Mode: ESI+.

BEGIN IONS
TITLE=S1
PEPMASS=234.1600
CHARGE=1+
108.0808 100 C7H10N+
234.1610 32 precursor
163.1484 12 C12H19+ (loss of CHN3O)
83.0856 8 C6H11+
97.1011 8 C7H13+
198.1848 8
181.1583 7
107.0855 5 C8H11+
121.1008 5 C9H13+
114.0915 3
95.0855 3
81.0700 3
100.0758 3
93.0572 2
97.0646 2
210.9509 2
111.0806 2
86.0600 2
174.0908 2
135.1165 2
END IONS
Tentative composition C13H20N3O+. Retention 9.8 min.

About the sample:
Sample origin: Pseudo-nitzschia multiseries
Instrument: Q-Exactive
Extract: filtered (DOM)
Material: culture dissolved organic matter
Project: Pseudonitzschia Metabolomes
